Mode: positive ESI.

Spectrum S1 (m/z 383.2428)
**medium (10 to 50%)** 55.055,57.034,79.055,81.070,83.086,91.055,97.102,105.070,107.086,119.086,125.096,131.086,133.101,135.117,145.101,147.117,153.091,153.127,235.206,273.185
**strong (over 50%)** 67.055,93.070,95.086,109.101,121.101,123.080,137.096,291.195
-> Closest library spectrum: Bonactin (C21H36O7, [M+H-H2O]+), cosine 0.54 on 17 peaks; too weak to name it. Formula: undetermined. Small ions: 153.127 C10H17O+, 147.117 C11H15+, 145.101 C11H13+, 131.086 C10H11+, 125.096 C8H13O+, 123.080 C8H11O+, 119.086 C9H11+, 109.101 C8H13+, 107.086 C8H11+, 105.070 C8H9+, 97.102 C7H13+, 95.086 C7H11+, 93.070 C7H9+, 91.055 C7H7+, 83.086 C6H11+, 81.070 C6H9+, 79.055 C6H7+, 67.055 C5H7+, 57.034 C3H5O+, 55.055 C4H7+. Often a marker: 91.055 (benzyl or tropylium); isomers are possible. Retention 231 s.

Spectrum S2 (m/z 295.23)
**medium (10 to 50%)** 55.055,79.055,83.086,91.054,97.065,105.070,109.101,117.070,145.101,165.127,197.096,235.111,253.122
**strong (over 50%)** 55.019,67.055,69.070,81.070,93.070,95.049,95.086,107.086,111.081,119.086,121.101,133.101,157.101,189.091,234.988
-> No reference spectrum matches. Formula: undetermined. Small ions: 95.086 C7H11+, 95.049 C6H7O+, 93.070 C7H9+, 91.054 C7H7+, 83.086 C6H11+, 81.070 C6H9+, 79.055 C6H7+, 69.070 C5H9+, 67.055 C5H7+, 55.055 C4H7+. Often a marker: 91.054 (benzyl or tropylium); isomers are possible. Retention 231 s.

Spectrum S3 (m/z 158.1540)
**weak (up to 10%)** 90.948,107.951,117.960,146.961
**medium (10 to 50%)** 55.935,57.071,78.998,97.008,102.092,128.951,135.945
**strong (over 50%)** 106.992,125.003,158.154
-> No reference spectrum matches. Formula: undetermined. Small ions: 102.092 C5H12NO+, 57.071 C4H9+. Retention 233 s.

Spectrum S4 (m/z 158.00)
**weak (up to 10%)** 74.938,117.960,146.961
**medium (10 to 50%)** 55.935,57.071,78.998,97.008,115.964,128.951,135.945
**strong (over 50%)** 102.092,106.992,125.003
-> Likely inorganic or metal-containing ion. This scan alone may not settle the call. Retention 233 s.

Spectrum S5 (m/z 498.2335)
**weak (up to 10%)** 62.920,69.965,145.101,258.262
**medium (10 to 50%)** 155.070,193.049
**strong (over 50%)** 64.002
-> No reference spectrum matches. Formula: undetermined. Small ions: 155.070 C8H11O3+, 145.101 C11H13+. Retention 234 s.

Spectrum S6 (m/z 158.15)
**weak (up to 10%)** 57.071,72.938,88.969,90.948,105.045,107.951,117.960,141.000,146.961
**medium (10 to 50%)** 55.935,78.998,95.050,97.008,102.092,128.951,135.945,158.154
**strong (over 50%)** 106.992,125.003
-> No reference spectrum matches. Formula: undetermined. Retention 236 s.

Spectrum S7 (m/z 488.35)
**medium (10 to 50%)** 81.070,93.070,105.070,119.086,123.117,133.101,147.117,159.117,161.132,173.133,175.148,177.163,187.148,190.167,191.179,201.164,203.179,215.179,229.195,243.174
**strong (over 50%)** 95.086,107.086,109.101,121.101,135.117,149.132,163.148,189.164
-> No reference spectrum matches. Formula: undetermined. Small ions: 173.133 C13H17+, 163.148 C12H19+, 159.117 C12H15+, 149.132 C11H17+, 147.117 C11H15+, 119.086 C9H11+, 109.101 C8H13+, 107.086 C8H11+, 105.070 C8H9+, 95.086 C7H11+, 93.070 C7H9+, 81.070 C6H9+. Retention 240 s.

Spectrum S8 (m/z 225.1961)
**weak (up to 10%)** 101.116,137.012,165.007
**medium (10 to 50%)** 61.040,83.086,143.118
**strong (over 50%)** 100.112,225.196
-> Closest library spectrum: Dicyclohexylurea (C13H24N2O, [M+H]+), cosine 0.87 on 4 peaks; too weak to name it. Formula: undetermined. Small ions: 143.118 C7H15N2O+, 100.112 C6H14N+, 83.086 C6H11+. Retention 240 s.

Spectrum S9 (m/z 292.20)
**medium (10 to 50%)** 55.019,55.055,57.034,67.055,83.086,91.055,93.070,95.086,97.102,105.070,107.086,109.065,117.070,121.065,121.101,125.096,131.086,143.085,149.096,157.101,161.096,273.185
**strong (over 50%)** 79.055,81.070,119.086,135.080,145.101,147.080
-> Tentative composition C18H27O3+. What was isolated is the M+1 isotope of that ion. Retention 241 s.

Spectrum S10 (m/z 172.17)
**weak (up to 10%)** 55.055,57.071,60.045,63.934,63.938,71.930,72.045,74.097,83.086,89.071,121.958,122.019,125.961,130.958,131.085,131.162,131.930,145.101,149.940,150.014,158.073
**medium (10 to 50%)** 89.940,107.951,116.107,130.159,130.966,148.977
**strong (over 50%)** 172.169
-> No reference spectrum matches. Formula: undetermined. Small ions: 130.159 C8H20N+, 116.107 C6H14NO+, 83.086 C6H11+, 74.097 C4H12N+, 72.045 C3H6NO+, 60.045 C2H6NO+, 57.071 C4H9+, 55.055 C4H7+. Retention 243 s.

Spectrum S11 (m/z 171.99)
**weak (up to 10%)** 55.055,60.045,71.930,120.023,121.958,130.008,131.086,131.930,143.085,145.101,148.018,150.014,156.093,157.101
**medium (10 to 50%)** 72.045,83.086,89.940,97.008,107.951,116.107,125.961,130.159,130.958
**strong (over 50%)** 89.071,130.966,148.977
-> Likely inorganic or metal-containing ion. Retention 244 s.

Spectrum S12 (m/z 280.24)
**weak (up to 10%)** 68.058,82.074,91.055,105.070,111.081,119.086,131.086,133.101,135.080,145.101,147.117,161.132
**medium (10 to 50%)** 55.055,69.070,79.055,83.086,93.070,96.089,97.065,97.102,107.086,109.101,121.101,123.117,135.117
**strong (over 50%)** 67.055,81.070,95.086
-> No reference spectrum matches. Formula: undetermined. Small ions: 161.132 C12H17+, 147.117 C11H15+, 119.086 C9H11+, 111.081 C7H11O+, 109.101 C8H13+, 107.086 C8H11+, 105.070 C8H9+, 97.102 C7H13+, 97.065 C6H9O+, 95.086 C7H11+, 93.070 C7H9+, 91.055 C7H7+, 83.086 C6H11+, 81.070 C6H9+, 79.055 C6H7+, 69.070 C5H9+, 67.055 C5H7+, 55.055 C4H7+. Retention 246 s.

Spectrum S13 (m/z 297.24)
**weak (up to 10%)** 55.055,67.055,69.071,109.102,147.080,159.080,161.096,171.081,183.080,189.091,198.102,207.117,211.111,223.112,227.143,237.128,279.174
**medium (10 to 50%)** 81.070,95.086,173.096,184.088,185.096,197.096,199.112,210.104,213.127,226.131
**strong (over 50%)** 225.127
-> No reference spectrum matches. Formula: undetermined. Small ions: 95.086 C7H11+, 81.070 C6H9+, 69.071 C5H9+, 67.055 C5H7+. Retention 246 s.

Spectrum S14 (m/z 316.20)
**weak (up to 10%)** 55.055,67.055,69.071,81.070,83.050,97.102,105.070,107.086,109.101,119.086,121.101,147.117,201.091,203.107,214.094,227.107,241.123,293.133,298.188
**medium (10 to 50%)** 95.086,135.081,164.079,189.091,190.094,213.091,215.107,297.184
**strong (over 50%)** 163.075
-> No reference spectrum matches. Formula: undetermined. Small ions: 147.117 C11H15+, 135.081 C9H11O+, 119.086 C9H11+, 109.101 C8H13+, 107.086 C8H11+, 105.070 C8H9+, 97.102 C7H13+, 95.086 C7H11+, 83.050 C5H7O+, 81.070 C6H9+, 67.055 C5H7+. Retention 248 s.

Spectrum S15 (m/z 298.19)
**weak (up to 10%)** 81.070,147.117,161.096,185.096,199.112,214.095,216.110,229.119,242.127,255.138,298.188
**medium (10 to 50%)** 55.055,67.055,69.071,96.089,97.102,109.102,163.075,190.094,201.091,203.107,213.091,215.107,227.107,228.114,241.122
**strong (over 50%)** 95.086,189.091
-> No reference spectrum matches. Formula: undetermined. Small ions: 109.102 C8H13+, 97.102 C7H13+, 95.086 C7H11+, 81.070 C6H9+, 69.071 C5H9+, 67.055 C5H7+. Retention 248 s.

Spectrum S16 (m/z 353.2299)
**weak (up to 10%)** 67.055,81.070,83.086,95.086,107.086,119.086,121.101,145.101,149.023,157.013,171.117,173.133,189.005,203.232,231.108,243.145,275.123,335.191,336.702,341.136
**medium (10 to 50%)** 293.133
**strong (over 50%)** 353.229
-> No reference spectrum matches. Formula: undetermined. Small ions: 173.133 C13H17+, 171.117 C13H15+, 145.101 C11H13+, 119.086 C9H11+, 107.086 C8H11+, 95.086 C7H11+, 83.086 C6H11+, 81.070 C6H9+. Retention 248 s.

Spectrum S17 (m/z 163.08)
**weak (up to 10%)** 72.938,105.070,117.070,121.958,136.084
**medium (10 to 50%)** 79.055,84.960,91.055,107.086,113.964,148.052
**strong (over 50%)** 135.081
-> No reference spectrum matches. Formula: undetermined. Retention 249 s.

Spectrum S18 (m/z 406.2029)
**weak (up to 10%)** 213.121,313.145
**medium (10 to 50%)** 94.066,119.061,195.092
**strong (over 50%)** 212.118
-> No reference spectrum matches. Formula: undetermined. Small ions: 119.061 C7H7N2+, 94.066 C6H8N+. Retention 249 s.

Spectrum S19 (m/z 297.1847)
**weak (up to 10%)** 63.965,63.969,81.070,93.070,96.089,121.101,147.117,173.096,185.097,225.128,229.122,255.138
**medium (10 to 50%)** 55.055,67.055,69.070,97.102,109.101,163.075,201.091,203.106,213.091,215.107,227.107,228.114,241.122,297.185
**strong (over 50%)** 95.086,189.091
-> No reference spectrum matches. Formula: undetermined. Small ions: 147.117 C11H15+, 109.101 C8H13+, 97.102 C7H13+, 95.086 C7H11+, 93.070 C7H9+, 81.070 C6H9+, 69.070 C5H9+, 67.055 C5H7+. Retention 250 s.

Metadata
Organism or sample type: Euphorbiaceae
MS platform: Q-Exactive Plus
Preparation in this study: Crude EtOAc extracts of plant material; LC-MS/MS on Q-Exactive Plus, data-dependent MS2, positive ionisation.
Method: Q-Exactive Plus, ddMS2, positive mode
Extract: ethyl acetate
Setting: New Caledonia
Material: plant crude extract
Dataset: New Caledonian Euphorbiaceae part2
MassIVE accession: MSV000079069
